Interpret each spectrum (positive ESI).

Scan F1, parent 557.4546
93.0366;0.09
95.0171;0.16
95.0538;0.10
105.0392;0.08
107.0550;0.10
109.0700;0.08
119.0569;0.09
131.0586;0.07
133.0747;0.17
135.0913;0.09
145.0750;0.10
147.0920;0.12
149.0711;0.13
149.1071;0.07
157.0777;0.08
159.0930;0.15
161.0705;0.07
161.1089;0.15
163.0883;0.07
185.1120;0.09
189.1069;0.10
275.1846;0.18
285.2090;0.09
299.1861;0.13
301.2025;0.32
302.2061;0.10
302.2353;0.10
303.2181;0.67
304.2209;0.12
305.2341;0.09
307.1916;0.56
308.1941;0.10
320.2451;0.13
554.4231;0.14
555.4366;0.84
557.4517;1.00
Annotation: Fragments with one fitting formula: 161.0705 C9H9N2O+, 149.1071 C9H13N2+, 135.0913 C8H11N2+. No confident formula. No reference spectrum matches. It comes off at 616 s.

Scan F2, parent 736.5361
86.0629;0.01
121.0709;0.01
133.0743;0.01
135.0908;0.01
137.0320;0.01
146.9576;0.02
184.0522;0.14 = C12H8O2+•
277.1668;0.01
280.2879;0.01
293.2716;0.06
294.2755;0.01
321.3053;0.01
361.2652;0.04
362.2687;0.01
378.2698;0.01
449.2589;0.01
481.2493;0.01
482.3020;0.01
500.4807;0.01 = C32H63NNaO+
533.4931;0.02 = C35H65O3+
534.4963;0.01
544.3967;0.01 = C31H55NNaO5+
555.4742;0.02 = C35H64NaO3+
556.4766;0.01
574.4803;0.01 = C34H65NNaO4+
587.4605;0.01
613.5571;0.01
679.4683;0.08
680.4755;0.03
681.4803;0.01
733.4713;0.03
733.6142;0.01
734.4718;0.01
734.5646;0.01
734.6385;0.01
736.5364;1.00 = C40H75NNaO9+ precursor
Annotation: Likely the lipid HexCer 34:2;O3 (C40H75NO9, [M+Na]+). Another ion of the same compound would help confirm this. (p = 0.74). It comes off at 543 s.

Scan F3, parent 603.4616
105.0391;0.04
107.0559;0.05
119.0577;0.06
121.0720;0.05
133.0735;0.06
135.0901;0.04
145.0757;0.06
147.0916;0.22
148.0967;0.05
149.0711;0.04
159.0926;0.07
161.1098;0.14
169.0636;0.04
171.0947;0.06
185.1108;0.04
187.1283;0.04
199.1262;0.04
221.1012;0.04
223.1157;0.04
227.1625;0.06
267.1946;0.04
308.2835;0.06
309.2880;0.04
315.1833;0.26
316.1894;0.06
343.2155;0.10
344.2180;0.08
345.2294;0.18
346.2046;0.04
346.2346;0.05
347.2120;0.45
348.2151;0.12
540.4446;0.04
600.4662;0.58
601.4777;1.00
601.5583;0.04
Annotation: Fragments with one fitting formula: 145.0757 C9H9N2+. No confident formula. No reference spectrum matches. It comes off at 611 s.

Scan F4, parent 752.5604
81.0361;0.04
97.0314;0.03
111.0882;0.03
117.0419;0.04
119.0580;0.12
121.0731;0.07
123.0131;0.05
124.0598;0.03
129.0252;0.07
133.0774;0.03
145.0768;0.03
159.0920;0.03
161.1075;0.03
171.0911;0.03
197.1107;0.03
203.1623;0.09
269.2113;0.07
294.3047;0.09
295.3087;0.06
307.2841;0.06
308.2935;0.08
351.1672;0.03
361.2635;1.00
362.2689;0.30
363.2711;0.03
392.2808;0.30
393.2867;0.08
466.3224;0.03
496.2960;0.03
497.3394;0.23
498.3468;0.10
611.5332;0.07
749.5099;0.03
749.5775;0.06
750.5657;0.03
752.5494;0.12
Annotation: Tentative composition C43H79NO7P+. This scan alone may not settle the call. It comes off at 657 s.

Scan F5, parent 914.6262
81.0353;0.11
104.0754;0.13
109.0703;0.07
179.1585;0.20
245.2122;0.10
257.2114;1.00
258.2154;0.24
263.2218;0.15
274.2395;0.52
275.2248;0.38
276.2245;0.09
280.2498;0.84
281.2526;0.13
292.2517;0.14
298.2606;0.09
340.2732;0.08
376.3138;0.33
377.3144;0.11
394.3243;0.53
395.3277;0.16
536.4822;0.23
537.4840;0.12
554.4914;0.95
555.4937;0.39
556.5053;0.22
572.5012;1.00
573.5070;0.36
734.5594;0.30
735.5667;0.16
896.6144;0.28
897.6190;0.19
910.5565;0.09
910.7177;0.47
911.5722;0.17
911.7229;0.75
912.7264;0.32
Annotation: Neutral losses: H2O to 896.6144, C6H12O6 to 734.5594. No confident formula. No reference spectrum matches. It comes off at 525 s.

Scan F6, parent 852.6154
71.0482;0.02
85.0679;0.09
99.0837;0.05
113.1023;0.07
127.1197;0.03
141.1391;0.05
155.1556;0.02
169.1717;0.02
183.1895;0.03
184.0524;0.27
185.0567;0.02
253.2732;0.02
309.3052;0.03
323.2635;0.03
425.2964;0.04
428.3087;0.06
429.3116;0.02
665.5860;0.08
666.5924;0.04
667.6022;1.00 = C45H79O3+
668.6052;0.45
669.6098;0.12
687.4818;0.08
688.4850;0.02
849.5851;0.03
850.5952;0.03
850.7217;0.03
852.6243;0.03
Annotation: Tentative composition C48H87NO9P+. (p = 0.52). It comes off at 549 s.

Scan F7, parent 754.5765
71.0480;0.04
85.0669;0.07
95.0536;0.05
99.0847;0.04
105.0390;0.03
107.0548;0.06
109.0702;0.04
113.1034;0.04
121.0720;0.05
131.0589;0.04
133.0740;0.05
135.0897;0.09
184.0523;0.19
185.1110;0.04
201.1444;0.03
203.1609;0.07
269.2122;0.05
294.3048;0.06
307.2894;0.07
330.2707;0.10
331.2755;0.05
349.1926;0.05 = C20H30O3P+
359.2490;0.05
360.2514;0.05
361.2645;0.46
362.2691;0.11
392.2852;0.14
393.2886;0.04
611.5376;0.06
613.5548;1.00 = C41H73O3+
614.5593;0.46
615.5596;0.14
687.4909;0.04
751.5905;0.05
752.5092;0.04
752.6066;0.10
Annotation: Tentative composition C43H81NO7P+. (p = 0.52). It comes off at 533 s.

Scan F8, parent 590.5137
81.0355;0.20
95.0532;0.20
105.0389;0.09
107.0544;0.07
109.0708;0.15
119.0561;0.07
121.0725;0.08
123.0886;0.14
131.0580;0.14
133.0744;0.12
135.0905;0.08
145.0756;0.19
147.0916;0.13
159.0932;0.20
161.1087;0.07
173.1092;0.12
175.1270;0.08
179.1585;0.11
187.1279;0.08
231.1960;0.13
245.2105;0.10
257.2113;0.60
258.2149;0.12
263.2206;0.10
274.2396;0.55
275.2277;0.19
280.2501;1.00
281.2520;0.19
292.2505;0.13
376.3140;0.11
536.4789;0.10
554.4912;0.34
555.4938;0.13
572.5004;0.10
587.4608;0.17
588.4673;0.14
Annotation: Neutral losses: 2 H2O to 554.4912. Fragments with one fitting formula: 145.0756 C9H9N2+. No confident formula. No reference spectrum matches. It comes off at 603 s.

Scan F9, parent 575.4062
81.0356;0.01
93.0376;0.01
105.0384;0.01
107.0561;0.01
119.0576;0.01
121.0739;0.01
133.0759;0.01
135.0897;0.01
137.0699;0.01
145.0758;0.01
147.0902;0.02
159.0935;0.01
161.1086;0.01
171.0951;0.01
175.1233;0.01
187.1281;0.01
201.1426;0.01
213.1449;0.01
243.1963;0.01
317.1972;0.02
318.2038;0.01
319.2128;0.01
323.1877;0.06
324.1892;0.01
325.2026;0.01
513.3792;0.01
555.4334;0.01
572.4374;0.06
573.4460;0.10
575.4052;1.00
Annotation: Fragments with one fitting formula: 145.0758 C9H9N2+, 133.0759 C8H9N2+. No confident formula. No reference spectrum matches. It comes off at 572 s.

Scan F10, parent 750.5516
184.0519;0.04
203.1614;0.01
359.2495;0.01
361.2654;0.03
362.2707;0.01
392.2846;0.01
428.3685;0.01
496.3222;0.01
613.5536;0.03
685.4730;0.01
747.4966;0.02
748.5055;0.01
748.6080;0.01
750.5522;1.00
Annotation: Tentative composition C41H77NNaO9+. Another ion of the same compound would help confirm this. It comes off at 555 s.

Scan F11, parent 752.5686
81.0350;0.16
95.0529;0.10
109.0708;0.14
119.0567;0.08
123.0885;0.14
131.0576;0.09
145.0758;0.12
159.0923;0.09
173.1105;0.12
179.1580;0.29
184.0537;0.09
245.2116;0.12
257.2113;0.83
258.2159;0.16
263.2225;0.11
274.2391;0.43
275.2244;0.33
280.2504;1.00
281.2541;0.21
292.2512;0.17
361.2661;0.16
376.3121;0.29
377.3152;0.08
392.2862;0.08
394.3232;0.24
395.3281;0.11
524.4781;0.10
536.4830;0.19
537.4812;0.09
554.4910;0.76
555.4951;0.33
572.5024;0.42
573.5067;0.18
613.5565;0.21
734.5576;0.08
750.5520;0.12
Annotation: Neutral losses: C6H12O6 to 572.5024. Fragments with one fitting formula: 145.0758 C9H9N2+. No confident formula. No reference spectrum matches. It comes off at 561 s.

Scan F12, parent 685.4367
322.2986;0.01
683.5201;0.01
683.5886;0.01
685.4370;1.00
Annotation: Composition C42H63NaO4P+; not identified further. Another ion of the same compound would help confirm this. It comes off at 659 s.

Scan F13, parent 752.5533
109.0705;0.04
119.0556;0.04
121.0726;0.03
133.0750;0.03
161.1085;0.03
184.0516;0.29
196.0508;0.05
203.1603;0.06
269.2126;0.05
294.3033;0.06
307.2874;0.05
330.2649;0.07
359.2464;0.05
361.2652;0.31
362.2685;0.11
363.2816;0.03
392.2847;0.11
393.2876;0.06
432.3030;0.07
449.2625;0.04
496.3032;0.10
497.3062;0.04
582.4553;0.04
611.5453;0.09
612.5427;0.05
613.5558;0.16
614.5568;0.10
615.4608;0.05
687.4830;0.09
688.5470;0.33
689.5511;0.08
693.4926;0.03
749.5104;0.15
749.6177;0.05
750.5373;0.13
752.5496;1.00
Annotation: No confident formula. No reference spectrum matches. It comes off at 577 s.

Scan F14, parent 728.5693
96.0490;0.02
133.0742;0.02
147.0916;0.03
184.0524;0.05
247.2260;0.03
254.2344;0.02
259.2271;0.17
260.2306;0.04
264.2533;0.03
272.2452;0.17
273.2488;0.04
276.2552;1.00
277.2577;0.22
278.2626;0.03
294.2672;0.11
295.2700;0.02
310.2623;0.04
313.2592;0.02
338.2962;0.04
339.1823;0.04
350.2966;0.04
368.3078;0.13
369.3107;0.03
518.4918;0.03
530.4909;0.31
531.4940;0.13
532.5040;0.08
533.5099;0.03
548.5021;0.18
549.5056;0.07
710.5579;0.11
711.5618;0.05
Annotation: Tentative composition C41H78NO9+. This scan alone may not settle the call. It comes off at 554 s.

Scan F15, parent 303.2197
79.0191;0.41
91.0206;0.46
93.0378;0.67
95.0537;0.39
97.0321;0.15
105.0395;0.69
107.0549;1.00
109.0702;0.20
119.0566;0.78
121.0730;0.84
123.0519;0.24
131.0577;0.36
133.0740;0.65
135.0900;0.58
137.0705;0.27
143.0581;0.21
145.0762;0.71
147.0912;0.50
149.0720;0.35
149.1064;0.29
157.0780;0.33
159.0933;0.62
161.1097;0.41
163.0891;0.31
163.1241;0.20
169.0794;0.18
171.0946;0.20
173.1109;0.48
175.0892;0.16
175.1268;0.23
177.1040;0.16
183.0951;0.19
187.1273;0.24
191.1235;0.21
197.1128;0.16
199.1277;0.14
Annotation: Fragments with one fitting formula: 145.0762 C9H9N2+. No confident formula. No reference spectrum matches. It comes off at 540 s.

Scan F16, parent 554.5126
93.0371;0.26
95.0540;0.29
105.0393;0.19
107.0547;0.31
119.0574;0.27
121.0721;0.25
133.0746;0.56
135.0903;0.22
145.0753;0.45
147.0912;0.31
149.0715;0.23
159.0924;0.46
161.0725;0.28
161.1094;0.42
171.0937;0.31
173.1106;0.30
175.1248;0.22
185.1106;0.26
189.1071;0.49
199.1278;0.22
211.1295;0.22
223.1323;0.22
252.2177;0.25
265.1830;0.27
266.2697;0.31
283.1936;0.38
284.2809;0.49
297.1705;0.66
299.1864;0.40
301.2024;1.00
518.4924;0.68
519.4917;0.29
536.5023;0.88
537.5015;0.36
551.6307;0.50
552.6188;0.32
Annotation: No confident formula. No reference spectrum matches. It comes off at 613 s.

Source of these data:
Species: Lobophytum sp.
Mass spectrometer: maXis
Sample: material: soft coral extract
Dataset: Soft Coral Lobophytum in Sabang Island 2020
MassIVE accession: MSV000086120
